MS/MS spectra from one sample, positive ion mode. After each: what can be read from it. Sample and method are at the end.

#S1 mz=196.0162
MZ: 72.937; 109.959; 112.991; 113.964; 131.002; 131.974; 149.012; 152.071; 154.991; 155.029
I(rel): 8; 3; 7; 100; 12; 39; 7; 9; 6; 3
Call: Probably not a sample metabolite as such: iron adduct ion, FeC6H10N3O+. Retention time: 209 s.

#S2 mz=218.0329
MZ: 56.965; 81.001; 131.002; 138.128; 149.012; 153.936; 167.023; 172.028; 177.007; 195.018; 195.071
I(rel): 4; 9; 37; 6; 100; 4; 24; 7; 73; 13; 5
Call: Likely metal adduct ion. Retention time: 209 s.

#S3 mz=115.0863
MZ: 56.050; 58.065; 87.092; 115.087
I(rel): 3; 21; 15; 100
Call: Tentatively 1,3-Dimethyl-2-imidazolidinone, CN1CCN(C)C1=O (C5H10N2O, [M+H]+). Retention time: 210 s.
Structure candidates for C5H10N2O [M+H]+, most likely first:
- 1,3-Dimethyl-2-imidazolidinone, CN1CCN(C)C1=O 0.68
- 1-methylpiperazin-2-one, CN1CCNCC1=O 0.07
- other 0.25
Peak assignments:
- m/z 115.087 precursor
- m/z 87.092 C4H11N2+ (CO lost)
- m/z 58.065 C3H8N+ (C2H3NO lost)
- m/z 56.050 C3H6N+ (C2H5NO lost)

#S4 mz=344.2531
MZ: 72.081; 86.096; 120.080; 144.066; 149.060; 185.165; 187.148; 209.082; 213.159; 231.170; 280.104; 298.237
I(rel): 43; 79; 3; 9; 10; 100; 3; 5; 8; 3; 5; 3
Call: Tentatively Val-Leu-Ile, CCC(C)C(NC(=O)C(CC(C)C)NC(=O)C(N)C(C)C)C(=O)O or a related isomer (C17H33N3O4, [M+H]+). Retention time: 210 s.
Structure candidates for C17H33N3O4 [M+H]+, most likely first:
- Val-Ile-Ile, CCC(C)C(NC(=O)C(NC(=O)C(N)C(C)C)C(C)CC)C(=O)O 0.06
- Val-Ile-Leu, CCC(C)C(NC(=O)C(N)C(C)C)C(=O)NC(CC(C)C)C(=O)O 0.04
- Val-Leu-Ile, CCC(C)C(NC(=O)C(CC(C)C)NC(=O)C(N)C(C)C)C(=O)O 0.03
- other 0.87
Peak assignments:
- m/z 213.159 C11H21N2O2+
- m/z 185.165 C10H21N2O+
- m/z 149.060 C9H9O2+
- m/z 144.066 C6H10NO3+
- m/z 86.096 C5H12N+
- m/z 72.081 C4H10N+

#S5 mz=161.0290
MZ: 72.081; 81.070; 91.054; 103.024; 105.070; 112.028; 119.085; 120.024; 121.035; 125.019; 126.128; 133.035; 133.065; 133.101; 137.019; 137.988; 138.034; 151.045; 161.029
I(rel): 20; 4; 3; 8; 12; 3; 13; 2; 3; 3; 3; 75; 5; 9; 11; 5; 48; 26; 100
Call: Probably not a sample metabolite as such: magnesium adduct ion, MgC4H9O5+. Retention time: 211 s.

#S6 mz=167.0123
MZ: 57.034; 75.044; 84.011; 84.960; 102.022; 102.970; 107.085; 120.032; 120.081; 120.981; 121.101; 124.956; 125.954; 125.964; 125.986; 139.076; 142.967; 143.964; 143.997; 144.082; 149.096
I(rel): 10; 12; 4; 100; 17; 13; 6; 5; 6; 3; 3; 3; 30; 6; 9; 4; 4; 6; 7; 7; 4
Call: Likely inorganic or metal-containing ion. A better scan would help confirm this. Retention time: 211 s.

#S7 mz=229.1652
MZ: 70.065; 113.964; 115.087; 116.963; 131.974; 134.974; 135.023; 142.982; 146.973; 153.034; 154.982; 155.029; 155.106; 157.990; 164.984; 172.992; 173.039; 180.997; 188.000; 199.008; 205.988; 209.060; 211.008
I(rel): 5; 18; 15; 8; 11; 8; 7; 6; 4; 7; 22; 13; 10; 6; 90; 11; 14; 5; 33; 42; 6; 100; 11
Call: Tentative composition C10H21N4O2+. This spectrum alone may not be enough to confirm it. Much of the strong signal is not assigned to this ion. Retention time: 212 s.

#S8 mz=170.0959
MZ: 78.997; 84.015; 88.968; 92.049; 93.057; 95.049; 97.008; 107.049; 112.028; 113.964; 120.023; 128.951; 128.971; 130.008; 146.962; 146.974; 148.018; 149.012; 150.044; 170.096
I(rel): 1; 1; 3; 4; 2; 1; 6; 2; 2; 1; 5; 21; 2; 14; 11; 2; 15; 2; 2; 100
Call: Tentative composition C12H12N+. Retention time: 214 s.

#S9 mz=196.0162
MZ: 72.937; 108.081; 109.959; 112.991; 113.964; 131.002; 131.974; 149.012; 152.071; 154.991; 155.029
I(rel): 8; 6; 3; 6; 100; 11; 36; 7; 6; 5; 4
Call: Probably not a sample metabolite as such: iron adduct ion, FeC6H10N3O+. Retention time: 214 s.

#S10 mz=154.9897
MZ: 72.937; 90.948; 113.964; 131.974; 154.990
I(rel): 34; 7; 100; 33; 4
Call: Likely inorganic or metal-containing ion. Retention time: 214 s.

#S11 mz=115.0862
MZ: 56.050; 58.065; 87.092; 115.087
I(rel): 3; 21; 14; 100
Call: Tentatively 1,3-Dimethyl-2-imidazolidinone, CN1CCN(C)C1=O (C5H10N2O, [M+H]+). Retention time: 215 s.
Structure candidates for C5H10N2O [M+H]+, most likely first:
- 1,3-Dimethyl-2-imidazolidinone, CN1CCN(C)C1=O 0.68
- 1-methylpiperazin-2-one, CN1CCNCC1=O 0.07
- other 0.25
Peak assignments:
- m/z 115.087 precursor
- m/z 87.092 C4H11N2+ (CO lost)
- m/z 58.065 C3H8N+ (C2H3NO lost)
- m/z 56.050 C3H6N+ (C2H5NO lost)

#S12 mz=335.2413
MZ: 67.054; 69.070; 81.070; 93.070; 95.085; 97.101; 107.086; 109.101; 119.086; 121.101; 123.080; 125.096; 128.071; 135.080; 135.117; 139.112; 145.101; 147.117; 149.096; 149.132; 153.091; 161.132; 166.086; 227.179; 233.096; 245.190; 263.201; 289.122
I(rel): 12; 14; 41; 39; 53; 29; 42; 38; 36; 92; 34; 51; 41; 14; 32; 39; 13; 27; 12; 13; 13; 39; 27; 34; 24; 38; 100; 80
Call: Tentative composition C17H35O6+. Retention time: 215 s.
Peak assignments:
- m/z 263.201 C17H27O2+ (H8O4 lost)
- m/z 245.190 C17H25O+ (H10O5 lost)
- m/z 161.132 C12H17+
- m/z 153.091 C9H13O2+
- m/z 149.132 C11H17+
- m/z 149.096 C10H13O+
- m/z 147.117 C11H15+
- m/z 145.101 C11H13+
- m/z 139.112 C9H15O+
- m/z 135.117 C10H15+
- m/z 135.080 C9H11O+
- m/z 125.096 C8H13O+
- m/z 123.080 C8H11O+
- m/z 121.101 C9H13+
- m/z 119.086 C9H11+
- m/z 109.101 C8H13+
- m/z 107.086 C8H11+
- m/z 97.101 C7H13+
- m/z 95.085 C7H11+
- m/z 93.070 C7H9+
- m/z 81.070 C6H9+
- m/z 69.070 C5H9+
- m/z 67.054 C5H7+

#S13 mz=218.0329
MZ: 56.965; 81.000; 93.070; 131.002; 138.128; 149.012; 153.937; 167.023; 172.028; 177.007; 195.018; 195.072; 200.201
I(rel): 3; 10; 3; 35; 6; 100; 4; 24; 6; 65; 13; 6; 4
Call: Likely metal adduct ion. Retention time: 215 s.

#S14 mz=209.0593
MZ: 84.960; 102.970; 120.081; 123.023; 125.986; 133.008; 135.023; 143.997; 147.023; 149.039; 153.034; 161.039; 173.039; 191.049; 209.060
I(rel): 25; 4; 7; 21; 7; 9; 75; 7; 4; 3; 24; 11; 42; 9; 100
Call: Mass differences fit H2O to 191.049, 2 H2O to 173.039. Low-mass fragments fit 120.081 C8H10N+. Retention time: 217 s.

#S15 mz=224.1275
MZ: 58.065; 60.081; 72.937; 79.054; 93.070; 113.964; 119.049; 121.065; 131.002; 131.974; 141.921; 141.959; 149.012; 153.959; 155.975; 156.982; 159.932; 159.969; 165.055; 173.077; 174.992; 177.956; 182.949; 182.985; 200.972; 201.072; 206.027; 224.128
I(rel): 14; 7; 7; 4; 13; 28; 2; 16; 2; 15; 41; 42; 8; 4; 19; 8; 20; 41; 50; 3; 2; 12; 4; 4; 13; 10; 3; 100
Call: Composition C12H18NO3+; not identified further. A better scan would help confirm this. Much of the strong signal is not assigned to this ion. Retention time: 217 s.

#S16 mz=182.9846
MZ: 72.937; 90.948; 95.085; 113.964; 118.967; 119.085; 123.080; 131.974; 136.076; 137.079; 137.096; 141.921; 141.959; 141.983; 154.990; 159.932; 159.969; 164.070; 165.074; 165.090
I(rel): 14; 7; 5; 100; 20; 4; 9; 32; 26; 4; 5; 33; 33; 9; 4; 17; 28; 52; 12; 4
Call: Likely inorganic or metal-containing ion. A better scan would help confirm this. Retention time: 217 s.

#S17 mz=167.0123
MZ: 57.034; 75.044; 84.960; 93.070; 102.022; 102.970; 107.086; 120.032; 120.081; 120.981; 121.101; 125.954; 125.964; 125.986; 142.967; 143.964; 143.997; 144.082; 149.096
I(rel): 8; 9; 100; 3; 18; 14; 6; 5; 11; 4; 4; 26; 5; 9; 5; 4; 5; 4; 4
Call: Probably not a sample metabolite as such: calcium adduct ion, CaC5H7N2O2+. Retention time: 217 s.

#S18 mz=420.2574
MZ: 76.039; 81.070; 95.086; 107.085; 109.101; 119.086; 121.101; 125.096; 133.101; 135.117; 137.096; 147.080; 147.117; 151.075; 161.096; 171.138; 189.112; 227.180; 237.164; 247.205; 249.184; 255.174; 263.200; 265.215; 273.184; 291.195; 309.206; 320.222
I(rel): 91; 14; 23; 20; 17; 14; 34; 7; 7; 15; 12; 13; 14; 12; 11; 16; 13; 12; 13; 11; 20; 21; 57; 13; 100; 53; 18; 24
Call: Tentative composition C20H38NO8+. Retention time: 218 s.
Peak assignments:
- m/z 320.222 C19H30NO3+
- m/z 309.206 C18H29O4+
- m/z 291.195 C18H27O3+
- m/z 273.184 C18H25O2+
- m/z 265.215 C17H29O2+
- m/z 263.200 C17H27O2+
- m/z 255.174 C18H23O+
- m/z 247.205 C17H27O+
- m/z 227.180 C17H23+
- m/z 189.112 C9H17O4+
- m/z 171.138 C10H19O2+
- m/z 161.096 C11H13O+
- m/z 151.075 C9H11O2+
- m/z 147.117 C11H15+
- m/z 147.080 C10H11O+
- m/z 137.096 C9H13O+
- m/z 135.117 C10H15+
- m/z 133.101 C10H13+
- m/z 125.096 C8H13O+
- m/z 121.101 C9H13+
- m/z 119.086 C9H11+
- m/z 109.101 C8H13+
- m/z 107.085 C8H11+
- m/z 95.086 C7H11+
- m/z 81.070 C6H9+
- m/z 76.039 C2H6NO2+

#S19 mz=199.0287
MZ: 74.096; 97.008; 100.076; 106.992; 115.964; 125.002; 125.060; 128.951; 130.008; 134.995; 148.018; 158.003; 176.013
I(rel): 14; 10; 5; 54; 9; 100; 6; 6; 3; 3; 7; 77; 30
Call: Low-mass fragments fit 125.060 C7H9O2+. Retention time: 218 s.

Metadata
Sample origin: Varecia variegata
Instrument: Q Exactive
Study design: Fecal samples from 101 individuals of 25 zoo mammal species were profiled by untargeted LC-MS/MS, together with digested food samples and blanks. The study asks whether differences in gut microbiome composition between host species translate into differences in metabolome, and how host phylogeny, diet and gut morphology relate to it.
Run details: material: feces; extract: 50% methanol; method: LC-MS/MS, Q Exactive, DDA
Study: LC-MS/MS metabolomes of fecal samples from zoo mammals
